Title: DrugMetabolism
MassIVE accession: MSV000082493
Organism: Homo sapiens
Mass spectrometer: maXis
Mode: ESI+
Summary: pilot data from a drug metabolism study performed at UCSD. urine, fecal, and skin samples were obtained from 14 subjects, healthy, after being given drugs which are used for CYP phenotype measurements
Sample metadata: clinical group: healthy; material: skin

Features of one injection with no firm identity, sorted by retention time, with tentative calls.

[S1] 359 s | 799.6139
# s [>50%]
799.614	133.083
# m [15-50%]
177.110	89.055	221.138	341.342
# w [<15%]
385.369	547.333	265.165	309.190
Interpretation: Tentative composition C42H87O13+.
Chance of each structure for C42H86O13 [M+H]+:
  CCCCCCCCCCCCCCCCCCOCCOCCOCCOCCOCCOCCOCCOCCOCCOCCOCCOCCO 38%
  something else 62%
Fragment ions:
  799.614 C42H87O13+ precursor
  547.333 C24H51O13+
  385.369 C24H49O3+
  341.342 C22H45O2+
  309.190 C14H29O7+
  265.165 C12H25O6+
  221.138 C10H21O5+
  177.110 C8H17O4+

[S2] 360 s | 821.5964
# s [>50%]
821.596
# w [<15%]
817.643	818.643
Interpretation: Tentative composition C42H86NaO13+. This ion alone may not settle the call.

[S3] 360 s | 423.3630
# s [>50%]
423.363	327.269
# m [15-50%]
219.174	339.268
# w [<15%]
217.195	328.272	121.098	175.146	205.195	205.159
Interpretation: C30H47O+; most likely C30H46O as [M+H]+. No structure assigned.
Fragment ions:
  423.363 C30H47O+ precursor
  339.268 C24H35O+
  327.269 C23H35O+
  219.174 C15H23O+
  217.195 C16H25+
  205.195 C15H25+
  205.159 C14H21O+
  175.146 C13H19+

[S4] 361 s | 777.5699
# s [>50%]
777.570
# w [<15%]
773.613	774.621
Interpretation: Composition C40H82NaO12+; not identified further. This ion alone may not settle the call.

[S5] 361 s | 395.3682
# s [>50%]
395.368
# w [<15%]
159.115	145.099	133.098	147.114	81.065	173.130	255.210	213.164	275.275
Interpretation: Tentative composition C29H47+.

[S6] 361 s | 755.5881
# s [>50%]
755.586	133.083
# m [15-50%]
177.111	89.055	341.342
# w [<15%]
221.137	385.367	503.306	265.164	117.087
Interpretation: Composition C40H83O12+; not identified further. Class: Organooxygen compounds.
Fragment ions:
  755.586 C40H83O12+ precursor
  503.306 C22H47O12+
  385.367 C24H49O3+
  341.342 C22H45O2+
  265.164 C12H25O6+
  221.137 C10H21O5+
  177.111 C8H17O4+

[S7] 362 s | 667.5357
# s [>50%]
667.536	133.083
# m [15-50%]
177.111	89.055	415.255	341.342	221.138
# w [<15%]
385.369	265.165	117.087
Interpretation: Tentative composition C36H75O10+.
Fragment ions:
  667.536 C36H75O10+ precursor
  415.255 C18H39O10+
  385.369 C24H49O3+
  341.342 C22H45O2+
  265.165 C12H25O6+

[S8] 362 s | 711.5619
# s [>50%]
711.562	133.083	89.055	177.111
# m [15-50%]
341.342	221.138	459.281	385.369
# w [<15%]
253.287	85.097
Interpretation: C38H79O11+; most likely C38H78O11 as [M+H]+. No structure assigned.

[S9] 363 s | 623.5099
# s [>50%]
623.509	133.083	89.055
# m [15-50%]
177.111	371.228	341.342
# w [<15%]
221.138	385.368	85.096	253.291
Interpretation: C34H71O9+; most likely C34H70O9 as [M+H]+. No structure assigned.

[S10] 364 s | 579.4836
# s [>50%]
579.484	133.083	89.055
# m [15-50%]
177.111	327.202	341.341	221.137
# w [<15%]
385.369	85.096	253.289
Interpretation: Composition C32H67O8+; not identified further.

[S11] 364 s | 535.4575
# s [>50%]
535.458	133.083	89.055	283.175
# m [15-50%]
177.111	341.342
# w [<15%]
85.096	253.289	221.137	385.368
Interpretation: C30H63O7+; most likely C30H62O7 as [M+H]+. No structure assigned.

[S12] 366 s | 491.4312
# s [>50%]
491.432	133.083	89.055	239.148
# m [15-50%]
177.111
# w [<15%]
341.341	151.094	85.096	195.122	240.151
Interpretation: C28H59O6+; most likely C28H58O6 as [M+H]+. No structure assigned.

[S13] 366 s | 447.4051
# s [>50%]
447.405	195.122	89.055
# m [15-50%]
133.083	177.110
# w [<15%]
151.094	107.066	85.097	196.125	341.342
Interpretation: C26H55O5+; most likely C26H54O5 as [M+H]+. No structure assigned.

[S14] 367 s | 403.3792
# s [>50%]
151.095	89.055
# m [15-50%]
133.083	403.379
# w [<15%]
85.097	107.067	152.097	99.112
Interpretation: C24H51O4+; most likely C24H50O4 as [M+H]+. No structure assigned.

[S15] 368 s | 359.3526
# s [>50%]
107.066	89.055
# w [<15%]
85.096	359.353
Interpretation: Composition C22H47O3+; not identified further. A better scan would help confirm this. Some main peaks are unassigned, so the spectrum may be mixed.

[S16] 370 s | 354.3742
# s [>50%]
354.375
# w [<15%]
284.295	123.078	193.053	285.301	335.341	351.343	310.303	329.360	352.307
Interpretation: Tentative composition C23H48NO+. A better scan would help confirm this.

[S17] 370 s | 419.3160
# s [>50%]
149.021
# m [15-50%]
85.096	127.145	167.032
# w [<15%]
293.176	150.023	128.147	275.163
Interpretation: C26H43O4+; most likely C26H42O4 as [M+H]+. No structure assigned. A better scan would help confirm this.
Chance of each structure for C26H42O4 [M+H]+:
  Diisononyl phthalate, CC(C)CCCCCCOC(=O)c1ccccc1C(=O)OCCCCCCC(C)C 23%
  bis(4,5-dimethylheptyl) benzene-1,2-dicarboxylate, CCC(C)C(C)CCCOC(=O)c1ccccc1C(=O)OCCCC(C)C(C)CC 4%
  Octyl decyl phthalate, CCCCCCCCCCOC(=O)c1ccccc1C(=O)OCCCCCCCC 4%
  Bis(3,5,5-trimethylhexyl) phthalate, CC(CCOC(=O)c1ccccc1C(=O)OCCC(C)CC(C)(C)C)CC(C)(C)C 3%
  bis(3,4,4-trimethylhexyl) benzene-1,2-dicarboxylate, CCC(C)(C)C(C)CCOC(=O)c1ccccc1C(=O)OCCC(C)C(C)(C)CC 3%
  something else 63%
Fragment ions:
  293.176 C17H25O4+
  275.163 C17H23O3+
  167.032 C8H7O4+
  149.021 C8H5O3+

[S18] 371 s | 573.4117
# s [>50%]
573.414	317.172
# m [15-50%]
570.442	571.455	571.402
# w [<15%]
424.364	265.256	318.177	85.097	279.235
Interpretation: Tentative composition C33H58NaO6+. A better scan would help confirm this.

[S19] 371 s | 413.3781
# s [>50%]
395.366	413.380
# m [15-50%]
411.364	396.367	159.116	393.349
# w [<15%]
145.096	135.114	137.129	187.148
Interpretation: Tentative composition C29H49O+.
Fragment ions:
  413.380 C29H49O+ precursor
  395.366 C29H47+
  187.148 C14H19+
  159.116 C12H15+

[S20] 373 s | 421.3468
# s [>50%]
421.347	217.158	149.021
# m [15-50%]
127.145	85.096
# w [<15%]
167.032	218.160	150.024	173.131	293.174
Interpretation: Tentative composition C30H45O+. A better scan would help confirm this.

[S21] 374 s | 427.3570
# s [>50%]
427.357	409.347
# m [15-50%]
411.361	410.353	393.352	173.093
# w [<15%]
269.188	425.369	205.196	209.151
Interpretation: Composition C29H47O2+; not identified further. A better scan would help confirm this.
Fragment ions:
  427.357 C29H47O2+ precursor
  409.347 C29H45O+
  269.188 C19H25O+
  209.151 C13H21O2+
  205.196 C15H25+
  173.093 C12H13O+

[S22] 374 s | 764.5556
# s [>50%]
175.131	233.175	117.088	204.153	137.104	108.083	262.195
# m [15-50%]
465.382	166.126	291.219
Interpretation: Tentative composition C42H79NNaO9+. This ion alone may not settle the call. Some main peaks are unassigned, so the spectrum may be mixed.

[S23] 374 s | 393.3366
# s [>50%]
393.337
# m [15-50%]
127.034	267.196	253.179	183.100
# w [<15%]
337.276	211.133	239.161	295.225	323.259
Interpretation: Unknown.

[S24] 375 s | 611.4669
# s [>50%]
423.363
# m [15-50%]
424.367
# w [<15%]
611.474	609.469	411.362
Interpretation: C39H63O5+; most likely C39H62O5 as [M+H]+. No structure assigned. Class: Prenol lipids.
Fragment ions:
  423.363 C30H47O+
  411.362 C29H47O+

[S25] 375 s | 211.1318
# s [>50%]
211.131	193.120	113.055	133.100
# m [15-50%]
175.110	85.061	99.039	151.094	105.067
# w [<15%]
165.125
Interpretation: C12H19O3+; most likely C12H18O3 as [M+H]+. No structure assigned.
Fragment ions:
  211.131 C12H19O3+ precursor
  193.120 C12H17O2+
  175.110 C12H15O+
  165.125 C11H17O+
  133.100 C10H13+

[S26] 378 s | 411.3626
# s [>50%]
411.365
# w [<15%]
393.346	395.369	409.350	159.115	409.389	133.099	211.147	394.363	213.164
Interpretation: Tentative composition C29H47O+.

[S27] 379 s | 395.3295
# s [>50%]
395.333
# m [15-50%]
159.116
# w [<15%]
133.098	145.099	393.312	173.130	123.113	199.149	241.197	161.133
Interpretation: Tentative composition C28H43O+.

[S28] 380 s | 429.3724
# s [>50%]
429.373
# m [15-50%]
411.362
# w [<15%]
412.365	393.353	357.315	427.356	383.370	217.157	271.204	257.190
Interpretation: C29H49O2+; most likely C29H48O2 as [M+H]+. No structure assigned.
Chance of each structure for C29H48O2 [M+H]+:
  CCC(CCC(C)C1CCC2C3C(=O)C=C4CC(O)CCC4(C)C3CCC12C)C(C)C 12%
  CCC(CCC(C)C1CCC2C3C(C=O)=C4CC(O)CCC4(C)C3CCC12C)C(C)C 8%
  Stigmastane-3,6-dione, CCC(CCC(C)C1CCC2C3CC(=O)C4CC(=O)CCC4(C)C3CCC12C)C(C)C 4%
  something else 76%
Fragment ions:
  429.373 C29H49O2+ precursor
  411.362 C29H47O+
  393.353 C29H45+
  357.315 C25H41O+
  271.204 C19H27O+
  257.190 C18H25O+
  217.157 C15H21O+

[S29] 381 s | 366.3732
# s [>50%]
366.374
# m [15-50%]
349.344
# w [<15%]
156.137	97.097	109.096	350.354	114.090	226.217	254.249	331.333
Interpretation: Tentatively the lipid FA 24:1 amide (C24H47NO, [M+H]+).
Fragment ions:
  366.374 C24H48NO+ precursor
  349.344 C24H45O+
  331.333 C24H43+
  254.249 C16H32NO+
  226.217 C14H28NO+
  156.137 C9H18NO+
  114.090 C6H12NO+

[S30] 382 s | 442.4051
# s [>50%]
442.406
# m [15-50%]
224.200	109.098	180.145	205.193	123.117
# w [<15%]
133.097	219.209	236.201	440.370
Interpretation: Tentative composition C30H52NO+. This ion alone may not settle the call.

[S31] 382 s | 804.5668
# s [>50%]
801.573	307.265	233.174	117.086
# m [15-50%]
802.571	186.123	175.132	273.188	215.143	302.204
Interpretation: Tentative composition C45H79N3O7P+. This ion alone may not settle the call.
Fragment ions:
  307.265 C20H35O2+
  215.143 C15H19O+
  186.123 C8H16N3O2+
  175.132 C9H19O3+

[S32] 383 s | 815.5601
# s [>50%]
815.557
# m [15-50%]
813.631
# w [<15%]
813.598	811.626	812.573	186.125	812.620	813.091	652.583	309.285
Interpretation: Tentative composition C46H81NaO8P+. This ion alone may not settle the call.

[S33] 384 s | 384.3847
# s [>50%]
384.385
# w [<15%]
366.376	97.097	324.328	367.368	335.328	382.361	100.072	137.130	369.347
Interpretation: Tentative composition C24H50NO2+.

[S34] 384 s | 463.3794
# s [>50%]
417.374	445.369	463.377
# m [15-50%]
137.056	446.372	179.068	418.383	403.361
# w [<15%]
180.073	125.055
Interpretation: Tentative composition C29H51O4+.
Fragment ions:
  445.369 C29H49O3+
  417.374 C28H49O2+
